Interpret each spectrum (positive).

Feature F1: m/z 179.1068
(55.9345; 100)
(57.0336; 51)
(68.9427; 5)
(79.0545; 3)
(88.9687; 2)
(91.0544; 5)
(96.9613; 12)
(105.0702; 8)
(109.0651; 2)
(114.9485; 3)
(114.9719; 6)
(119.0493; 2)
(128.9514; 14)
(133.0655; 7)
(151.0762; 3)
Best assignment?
Likely formula C11H14O2 ([M+H]+, ion C11H15O2+). Much of the strong signal is not assigned to this ion. RT = 9.4 min

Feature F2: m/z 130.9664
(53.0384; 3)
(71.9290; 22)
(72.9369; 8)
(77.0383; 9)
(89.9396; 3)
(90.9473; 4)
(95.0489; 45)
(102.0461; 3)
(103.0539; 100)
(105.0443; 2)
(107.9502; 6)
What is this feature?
Reads as inorganic or metal-containing ion. A better scan would help confirm this. (p = 0.78). RT = 9.4 min

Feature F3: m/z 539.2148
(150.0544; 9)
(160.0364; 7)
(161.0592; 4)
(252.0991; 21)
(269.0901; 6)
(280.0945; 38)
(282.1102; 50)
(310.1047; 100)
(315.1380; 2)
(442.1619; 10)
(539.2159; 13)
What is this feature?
Ion formula probably C30H32N2NaO6+. Another ion of the same compound would help confirm this. (p = 0.73). RT = 9.4 min.
Fragment ions: 150.0544 C8H8NO2+ | 160.0364 C7H7NNaO2+ | 161.0592 C10H9O2+ | 252.0991 C14H15NNaO2+ | 269.0901 C13H14N2NaO3+ | 280.0945 C15H15NNaO3+ | 282.1102 C15H17NNaO3+ | 310.1047 C16H17NNaO4+ | 442.1619 C25H25NNaO5+ (loss of C5H7NO) | 539.2159 C30H32N2NaO6+ precursor

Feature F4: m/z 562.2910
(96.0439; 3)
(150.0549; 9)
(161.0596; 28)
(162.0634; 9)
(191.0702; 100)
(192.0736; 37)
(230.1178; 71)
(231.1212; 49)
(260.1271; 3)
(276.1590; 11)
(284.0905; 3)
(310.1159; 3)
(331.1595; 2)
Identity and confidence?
Ion formula probably C32H40N3O6+. Another ion of the same compound would help confirm this. (p = 0.50). RT = 9.4 min.
Fragment ions: 150.0549 C8H8NO2+ | 161.0596 C10H9O2+ | 191.0702 C11H11O3+ | 230.1178 C14H16NO2+ | 276.1590 C16H22NO3+

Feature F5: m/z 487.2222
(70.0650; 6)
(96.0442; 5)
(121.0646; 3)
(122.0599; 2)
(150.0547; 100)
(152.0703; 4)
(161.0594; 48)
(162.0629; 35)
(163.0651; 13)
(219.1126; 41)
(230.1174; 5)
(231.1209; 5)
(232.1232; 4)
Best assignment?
Fragments with one fitting formula: 96.0442 C5H6NO+, 70.0650 C4H8N+. Candidate ion formulas, none certain: C21H35N4O7S+, score 0.19. RT = 9.5 min

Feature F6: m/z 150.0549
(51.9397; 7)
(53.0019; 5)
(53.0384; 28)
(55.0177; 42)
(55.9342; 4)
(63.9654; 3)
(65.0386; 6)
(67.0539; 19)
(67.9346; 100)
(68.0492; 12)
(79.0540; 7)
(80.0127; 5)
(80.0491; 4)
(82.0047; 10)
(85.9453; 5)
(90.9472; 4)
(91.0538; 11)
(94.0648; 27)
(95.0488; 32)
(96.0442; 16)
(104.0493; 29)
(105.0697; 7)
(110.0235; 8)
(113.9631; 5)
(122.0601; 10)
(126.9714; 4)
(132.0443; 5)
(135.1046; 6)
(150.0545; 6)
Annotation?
Ion formula C8H8NO2+; adduct and structure open. (p = 0.98). RT = 9.5 min.
Fragment ions: 53.0019 C3HO+ (loss of C5H7NO) | 53.0384 C4H5+ (loss of C4H3NO2) | 55.0177 C3H3O+ (loss of C5H5NO) | 65.0386 C5H5+ (loss of C3H3NO2) | 67.0539 C5H7+ (loss of C3HNO2) | 68.0492 C4H6N+ (loss of C4H2O2) | 79.0540 C6H7+ (loss of C2HNO2) | 80.0127 C4H2NO+ (loss of C4H6O) | 80.0491 C5H6N+ (loss of C3H2O2) | 82.0047 C4H2O2+• | 91.0538 C7H7+ (loss of CHNO2) | 94.0648 C6H8N+ (loss of C2O2) | 95.0488 C6H7O+ (loss of C2HNO) | 96.0442 C5H6NO+ (loss of C3H2O) | 104.0493 C7H6N+ (loss of CH2O2) | 110.0235 C5H4NO2+ (loss of C3H4) | 122.0601 C7H8NO+ (loss of CO) | 132.0443 C8H6NO+ (loss of H2O) | 150.0545 C8H8NO2+ precursor

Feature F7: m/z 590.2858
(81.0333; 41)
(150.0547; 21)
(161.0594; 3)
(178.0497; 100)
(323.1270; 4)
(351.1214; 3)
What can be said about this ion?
Ion formula probably C33H40N3O7+. (p = 0.82). RT = 9.5 min.
Fragment ions: 81.0333 C5H5O+ | 150.0547 C8H8NO2+ | 178.0497 C9H8NO3+

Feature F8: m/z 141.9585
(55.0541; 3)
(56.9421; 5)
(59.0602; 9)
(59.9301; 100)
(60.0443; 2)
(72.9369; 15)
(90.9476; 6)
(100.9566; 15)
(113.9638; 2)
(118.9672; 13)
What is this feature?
Reads as inorganic or metal-containing ion. (p = 0.80). RT = 9.5 min

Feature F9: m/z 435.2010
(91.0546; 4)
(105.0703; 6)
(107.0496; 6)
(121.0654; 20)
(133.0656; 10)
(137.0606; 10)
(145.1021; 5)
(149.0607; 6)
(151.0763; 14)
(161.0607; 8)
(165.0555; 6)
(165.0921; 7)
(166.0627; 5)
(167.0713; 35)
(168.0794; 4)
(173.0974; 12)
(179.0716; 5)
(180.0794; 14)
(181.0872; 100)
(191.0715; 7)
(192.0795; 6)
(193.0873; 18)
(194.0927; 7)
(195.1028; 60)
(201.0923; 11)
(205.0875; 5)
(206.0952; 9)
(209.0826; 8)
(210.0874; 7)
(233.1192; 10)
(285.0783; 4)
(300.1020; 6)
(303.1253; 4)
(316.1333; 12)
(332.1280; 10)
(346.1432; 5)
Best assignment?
Ion formula probably C23H31O8+. Another ion of the same compound would help confirm this. RT = 9.5 min

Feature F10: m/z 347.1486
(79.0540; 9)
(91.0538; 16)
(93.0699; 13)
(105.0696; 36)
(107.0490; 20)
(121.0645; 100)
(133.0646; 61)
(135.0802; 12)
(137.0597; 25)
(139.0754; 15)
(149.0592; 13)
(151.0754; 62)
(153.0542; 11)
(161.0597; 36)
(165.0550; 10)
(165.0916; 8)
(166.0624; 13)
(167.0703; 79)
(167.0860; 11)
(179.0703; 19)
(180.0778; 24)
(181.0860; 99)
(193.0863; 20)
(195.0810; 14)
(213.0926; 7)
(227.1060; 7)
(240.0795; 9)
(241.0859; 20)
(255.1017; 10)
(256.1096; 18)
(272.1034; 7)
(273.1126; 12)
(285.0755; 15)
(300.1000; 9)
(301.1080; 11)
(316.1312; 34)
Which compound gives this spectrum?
[M+H]+ of C19H22O6; a weak lead is COc1cc(C=Cc2cc(OC)c(OC)c(OC)c2)cc(OC)c1O or something close to it. Class: Stilbenes. (p = 0.50). RT = 9.5 min.
Fragment ions: 79.0540 C6H7+ | 91.0538 C7H7+ | 93.0699 C7H9+ | 105.0696 C8H9+ | 107.0490 C7H7O+ | 121.0645 C8H9O+ | 133.0646 C9H9O+ | 135.0802 C9H11O+ | 137.0597 C8H9O2+ | 139.0754 C8H11O2+ | 149.0592 C9H9O2+ (loss of C10H14O4) | 151.0754 C9H11O2+ (loss of C10H12O4) | 153.0542 C8H9O3+ (loss of C11H14O3) | 161.0597 C10H9O2+ (loss of C9H14O4) | 165.0550 C9H9O3+ (loss of C10H14O3) | 165.0916 C10H13O2+ (loss of C9H10O4) | 166.0624 C9H10O3+• | 167.0703 C9H11O3+ (loss of C10H12O3) | 167.0860 C13H11+ (loss of C6H12O6) | 179.0703 C10H11O3+ (loss of C9H12O3) | 180.0778 C10H12O3+• | 181.0860 C10H13O3+ (loss of C9H10O3) | 193.0863 C11H13O3+ (loss of C8H10O3) | 195.0810 C14H11O+ (loss of C5H12O5) | 227.1060 C15H15O2+ (loss of C4H8O4) | 241.0859 C15H13O3+ (loss of C4H10O3) | 255.1017 C16H15O3+ (loss of C3H8O3) | 256.1096 C16H16O3+• | 273.1126 C16H17O4+ (loss of C3H6O2) | 285.0755 C16H13O5+ (loss of C3H10O)

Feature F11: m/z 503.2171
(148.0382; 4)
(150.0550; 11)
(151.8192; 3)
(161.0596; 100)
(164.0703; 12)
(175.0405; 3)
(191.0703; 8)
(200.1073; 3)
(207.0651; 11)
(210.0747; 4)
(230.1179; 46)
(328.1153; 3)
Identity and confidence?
Ion formula probably C29H31N2O6+. (p = 0.75). RT = 9.6 min.
Fragment ions: 150.0550 C8H8NO2+ | 161.0596 C10H9O2+ | 164.0703 C9H10NO2+ | 191.0703 C11H11O3+ | 207.0651 C11H11O4+ | 230.1179 C14H16NO2+

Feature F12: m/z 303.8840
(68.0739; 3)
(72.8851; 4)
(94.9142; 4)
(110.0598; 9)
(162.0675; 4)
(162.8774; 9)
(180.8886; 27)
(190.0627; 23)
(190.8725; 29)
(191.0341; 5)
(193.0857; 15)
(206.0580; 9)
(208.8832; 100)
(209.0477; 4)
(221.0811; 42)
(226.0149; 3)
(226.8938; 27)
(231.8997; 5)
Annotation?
Reads as inorganic or metal-containing ion. (p = 0.80). RT = 9.6 min

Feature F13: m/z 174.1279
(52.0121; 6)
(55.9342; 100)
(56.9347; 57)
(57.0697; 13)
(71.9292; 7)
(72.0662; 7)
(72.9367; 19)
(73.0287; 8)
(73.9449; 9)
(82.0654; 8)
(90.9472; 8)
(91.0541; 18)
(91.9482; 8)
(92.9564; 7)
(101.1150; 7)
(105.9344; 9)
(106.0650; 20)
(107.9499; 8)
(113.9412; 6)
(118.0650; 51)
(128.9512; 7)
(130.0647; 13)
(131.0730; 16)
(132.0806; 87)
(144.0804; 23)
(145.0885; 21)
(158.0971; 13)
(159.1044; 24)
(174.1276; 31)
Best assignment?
Likely formula C12H15N ([M+H]+, ion C12H16N+). (p = 0.79). RT = 9.6 min.
Possible structures for C12H15N [M+H]+ (probability): 2,2,4-Trimethyl-1,2-dihydroquinoline, CC1=CC(C)(C)Nc2ccccc21 (0.45) | 2,2,3-trimethyl-1H-quinoline, CC1=Cc2ccccc2NC1(C)C (0.06) | other (0.49)
Fragment ions: 57.0697 C4H9+ (loss of C8H7N) | 82.0654 C5H8N+ (loss of C7H8) | 91.0541 C7H7+ (loss of C5H9N) | 106.0650 C7H8N+ (loss of C5H8) | 118.0650 C8H8N+ (loss of C4H8) | 130.0647 C9H8N+ (loss of C3H8) | 131.0730 C9H9N+• | 132.0806 C9H10N+ (loss of C3H6) | 144.0804 C10H10N+ (loss of C2H6) | 145.0885 C10H11N+• | 158.0971 C11H12N+ (loss of CH4) | 159.1044 C11H13N+• | 174.1276 C12H16N+ precursor

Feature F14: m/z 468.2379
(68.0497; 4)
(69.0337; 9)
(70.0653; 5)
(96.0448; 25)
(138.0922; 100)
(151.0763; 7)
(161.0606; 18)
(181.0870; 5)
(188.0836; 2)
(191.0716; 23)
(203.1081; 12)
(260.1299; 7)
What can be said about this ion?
Fragments with one fitting formula: 96.0448 C5H6NO+, 69.0337 C4H5O+. RT = 9.6 min

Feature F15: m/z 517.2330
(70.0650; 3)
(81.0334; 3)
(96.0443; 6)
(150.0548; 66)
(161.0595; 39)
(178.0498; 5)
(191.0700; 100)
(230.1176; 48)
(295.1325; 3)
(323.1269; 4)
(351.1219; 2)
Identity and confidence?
Ion formula probably C30H33N2O6+. (p = 0.74). RT = 9.6 min.
Fragment ions: 96.0443 C5H6NO+ | 150.0548 C8H8NO2+ | 161.0595 C10H9O2+ | 178.0498 C9H8NO3+ | 191.0700 C11H11O3+ | 230.1176 C14H16NO2+ | 323.1269 C20H19O4+ (loss of C10H14N2O2)

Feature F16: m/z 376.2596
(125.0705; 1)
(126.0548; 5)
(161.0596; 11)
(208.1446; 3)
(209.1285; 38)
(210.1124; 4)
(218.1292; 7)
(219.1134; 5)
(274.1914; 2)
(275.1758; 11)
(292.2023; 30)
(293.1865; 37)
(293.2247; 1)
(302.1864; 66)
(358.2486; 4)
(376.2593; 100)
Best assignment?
[M+H]+ of C21H33N3O3; best candidate, uncertain: CC(C)(C)C(=O)Nc1cc(NC(=O)C(C)(C)C)cc(NC(=O)C(C)(C)C)c1. (p = 0.69). RT = 9.6 min.
Possible structures for C21H33N3O3 [M+H]+ (probability): CC(C)(C)C(=O)Nc1cc(NC(=O)C(C)(C)C)cc(NC(=O)C(C)(C)C)c1 (0.69) | other (0.31)
Fragment ions: 126.0548 C6H8NO2+ | 161.0596 C10H9O2+ | 209.1285 C11H17N2O2+ (loss of C10H17NO) | 210.1124 C11H16NO3+ (loss of C10H18N2) | 218.1292 C12H16N3O+ (loss of C9H18O2) | 275.1758 C16H23N2O2+ (loss of C5H11NO) | 292.2023 C16H26N3O2+ (loss of C5H8O) | 293.1865 C16H25N2O3+ (loss of C5H9N) | 302.1864 C17H24N3O2+ (loss of C4H10O) | 358.2486 C21H32N3O2+ (loss of H2O) | 376.2593 C21H34N3O3+ precursor

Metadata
Species: Piper
Instrument: Orbitrap ID-X
Preparation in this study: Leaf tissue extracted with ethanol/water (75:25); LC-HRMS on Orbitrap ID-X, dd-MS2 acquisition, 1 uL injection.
Extract: ethanol/water 75:25
Material: leaf
Method: LC-HRMS Orbitrap ID-X, dd-MS2, 1 uL injection
Dataset: Piper Plants LC-HRMS Screening
